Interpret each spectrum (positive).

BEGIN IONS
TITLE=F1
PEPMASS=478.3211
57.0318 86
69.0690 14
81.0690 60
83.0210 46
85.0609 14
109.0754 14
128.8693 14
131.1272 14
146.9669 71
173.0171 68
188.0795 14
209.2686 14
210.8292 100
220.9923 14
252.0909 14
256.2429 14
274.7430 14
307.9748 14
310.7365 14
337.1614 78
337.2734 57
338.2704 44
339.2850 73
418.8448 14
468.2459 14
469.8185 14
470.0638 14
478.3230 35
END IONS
Low-mass fragments fit 131.1272 C5H15N4+, 69.0690 C5H9+, 57.0318 C3H5O+. RT 13.5 min. Energy setting: 20.

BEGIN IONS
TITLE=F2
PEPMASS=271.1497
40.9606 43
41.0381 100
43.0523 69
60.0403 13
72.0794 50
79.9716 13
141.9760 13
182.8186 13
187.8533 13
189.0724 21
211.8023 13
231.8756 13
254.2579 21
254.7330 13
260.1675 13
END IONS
Low-mass fragments fit 72.0794 C4H10N+, 43.0523 C3H7+, 41.0381 C3H5+. RT 13.5 min. Energy setting: 20.

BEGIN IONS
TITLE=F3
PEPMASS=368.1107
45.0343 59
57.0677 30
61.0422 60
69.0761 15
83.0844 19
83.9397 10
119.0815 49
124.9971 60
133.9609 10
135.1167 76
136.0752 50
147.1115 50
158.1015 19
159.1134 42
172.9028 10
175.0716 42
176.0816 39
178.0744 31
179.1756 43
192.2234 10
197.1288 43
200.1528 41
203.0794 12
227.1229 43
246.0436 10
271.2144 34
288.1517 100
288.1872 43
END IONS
Mass differences fit SO3 to 288.1517. Low-mass fragments fit 135.1167 C10H15+, 83.0844 C6H11+, 57.0677 C4H9+, 45.0343 C2H5O+. RT 13.5 min. Energy setting: 20.

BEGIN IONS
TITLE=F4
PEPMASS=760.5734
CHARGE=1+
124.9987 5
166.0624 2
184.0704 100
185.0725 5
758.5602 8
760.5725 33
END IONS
C42H83NO8P+; most likely C42H82NO8P as [M+H]+. No structure assigned. This scan alone may not settle the call. RT 13.5 min. Energy setting: 20.
Peak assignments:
760.5725 C42H83NO8P+ (precursor)
184.0704 C5H15NO4P+
124.9987 C2H6O4P+

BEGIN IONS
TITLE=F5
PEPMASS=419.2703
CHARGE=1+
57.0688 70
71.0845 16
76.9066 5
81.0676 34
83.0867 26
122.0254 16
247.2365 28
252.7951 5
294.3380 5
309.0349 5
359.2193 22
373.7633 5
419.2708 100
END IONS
Low-mass fragments fit 83.0867 C6H11+, 71.0845 C5H11+, 57.0688 C4H9+. RT 13.5 min. Energy setting: 20.

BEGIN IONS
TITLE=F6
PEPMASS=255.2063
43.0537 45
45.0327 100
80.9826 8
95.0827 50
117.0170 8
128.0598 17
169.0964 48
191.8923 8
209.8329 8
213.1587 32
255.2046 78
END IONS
Mass differences fit C3H6 to 213.1587. Low-mass fragments fit 45.0327 C2H5O+, 43.0537 C3H7+. RT 13.5 min. Energy setting: 20.

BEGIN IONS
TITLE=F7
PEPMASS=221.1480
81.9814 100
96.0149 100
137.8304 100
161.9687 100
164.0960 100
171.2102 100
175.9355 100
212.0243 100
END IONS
Ion formula probably C12H22NaO2+. This scan alone may not settle the call. Much of the strong signal is not assigned to this ion. RT 13.5 min. Energy setting: 20.

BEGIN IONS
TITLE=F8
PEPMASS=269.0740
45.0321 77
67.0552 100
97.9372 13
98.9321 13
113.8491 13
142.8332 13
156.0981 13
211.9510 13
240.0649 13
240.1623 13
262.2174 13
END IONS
Low-mass fragments fit 67.0552 C5H7+, 45.0321 C2H5O+. Tentative formulas, best first: C11H13N2O6+ (score 0.22, explains 37%). RT 13.5 min. Energy setting: 20.

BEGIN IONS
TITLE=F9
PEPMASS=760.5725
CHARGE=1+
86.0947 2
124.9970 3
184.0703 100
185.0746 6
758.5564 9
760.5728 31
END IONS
C42H83NO8P+; most likely C42H82NO8P as [M+H]+. No structure assigned. This scan alone may not settle the call. RT 13.5 min. Energy setting: 20.
Peak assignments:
760.5728 C42H83NO8P+ (precursor)
184.0703 C5H15NO4P+

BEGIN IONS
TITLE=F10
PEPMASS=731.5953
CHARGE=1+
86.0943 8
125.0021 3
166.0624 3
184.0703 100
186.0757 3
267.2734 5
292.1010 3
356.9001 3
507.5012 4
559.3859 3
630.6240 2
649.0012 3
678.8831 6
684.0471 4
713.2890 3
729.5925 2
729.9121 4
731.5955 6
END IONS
Ion formula probably C41H84N2O6P+. RT 13.5 min. Energy setting: 20.
Peak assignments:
731.5955 C41H84N2O6P+ (precursor)
184.0703 C5H15NO4P+
86.0943 C5H12N+

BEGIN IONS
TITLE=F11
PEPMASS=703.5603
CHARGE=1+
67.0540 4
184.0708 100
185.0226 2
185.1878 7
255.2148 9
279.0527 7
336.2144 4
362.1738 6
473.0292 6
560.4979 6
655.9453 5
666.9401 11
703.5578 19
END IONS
Tentatively the lipid SM 34:2;O2 (C39H77N2O6P, [M+H]+). The selected precursor is its M+2 isotope peak. RT 13.5 min. Energy setting: 20.

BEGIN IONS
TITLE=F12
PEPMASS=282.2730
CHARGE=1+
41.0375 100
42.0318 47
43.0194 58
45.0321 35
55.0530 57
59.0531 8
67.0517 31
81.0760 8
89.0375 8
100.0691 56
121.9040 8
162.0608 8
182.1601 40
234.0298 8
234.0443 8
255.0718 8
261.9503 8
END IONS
Low-mass fragments fit 55.0530 C4H7+, 45.0321 C2H5O+, 43.0194 C2H3O+, 42.0318 C2H4N+, 41.0375 C3H5+. RT 13.5 min. Energy setting: 20.

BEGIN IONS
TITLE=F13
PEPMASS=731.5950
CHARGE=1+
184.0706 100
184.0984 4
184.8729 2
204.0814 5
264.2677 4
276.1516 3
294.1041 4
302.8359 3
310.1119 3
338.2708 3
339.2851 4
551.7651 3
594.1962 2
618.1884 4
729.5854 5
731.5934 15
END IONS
Composition C41H84N2O6P+; not identified further. This scan alone may not settle the call. RT 13.5 min. Energy setting: 20.
Peak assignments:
264.2677 C18H34N+
184.0706 C5H15NO4P+

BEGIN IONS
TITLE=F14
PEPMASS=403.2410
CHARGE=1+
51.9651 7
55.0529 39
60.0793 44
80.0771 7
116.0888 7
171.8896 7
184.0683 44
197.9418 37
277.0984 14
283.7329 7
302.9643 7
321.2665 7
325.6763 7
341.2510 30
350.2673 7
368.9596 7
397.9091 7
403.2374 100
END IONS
Low-mass fragments fit 60.0793 C3H10N+, 55.0529 C4H7+. RT 13.5 min. Energy setting: 20.

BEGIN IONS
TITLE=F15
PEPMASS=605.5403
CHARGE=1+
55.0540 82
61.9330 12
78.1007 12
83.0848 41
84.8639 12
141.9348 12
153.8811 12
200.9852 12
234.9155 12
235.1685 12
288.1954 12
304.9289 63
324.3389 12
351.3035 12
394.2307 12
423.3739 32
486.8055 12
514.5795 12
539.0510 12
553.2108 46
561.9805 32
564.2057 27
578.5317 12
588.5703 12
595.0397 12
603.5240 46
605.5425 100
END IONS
Composition C39H73O4+; not identified further. This scan alone may not settle the call. Much of the strong signal is not assigned to this ion. RT 13.5 min. Energy setting: 20.

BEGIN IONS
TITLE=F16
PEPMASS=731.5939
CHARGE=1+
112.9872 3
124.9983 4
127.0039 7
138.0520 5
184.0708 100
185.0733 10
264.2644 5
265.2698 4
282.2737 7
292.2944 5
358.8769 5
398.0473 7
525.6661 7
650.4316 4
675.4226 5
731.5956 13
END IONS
Ion formula probably C41H84N2O6P+. RT 13.5 min. Energy setting: 20.
Peak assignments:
731.5956 C41H84N2O6P+ (precursor)
264.2644 C18H34N+
184.0708 C5H15NO4P+

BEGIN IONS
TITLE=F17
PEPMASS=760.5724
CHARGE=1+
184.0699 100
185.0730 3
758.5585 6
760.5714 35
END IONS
Ion formula probably C42H83NO8P+. This scan alone may not settle the call. RT 13.5 min. Energy setting: 20.

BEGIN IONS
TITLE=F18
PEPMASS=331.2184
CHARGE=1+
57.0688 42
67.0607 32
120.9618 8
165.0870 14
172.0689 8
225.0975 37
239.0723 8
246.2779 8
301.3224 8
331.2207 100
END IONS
Low-mass fragments fit 57.0688 C4H9+. RT 13.5 min. Energy setting: 20.

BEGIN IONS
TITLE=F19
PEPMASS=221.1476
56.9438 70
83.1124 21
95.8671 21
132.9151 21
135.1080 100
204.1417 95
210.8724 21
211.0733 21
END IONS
Ion formula probably C12H22NaO2+. This scan alone may not settle the call. Much of the strong signal is not assigned to this ion. RT 13.5 min. Energy setting: 20.

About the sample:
Species: Homo sapiens
MS platform: Bruker TIMS tof MS
Run details: material: urine; extract: untreated raw urine; chromatography: Reversed phase; Bruker Intensity Solo 1.8 C18-2 (2.1 × 100 mm 1.8 μm 90 Å); sample source: Urine
Title: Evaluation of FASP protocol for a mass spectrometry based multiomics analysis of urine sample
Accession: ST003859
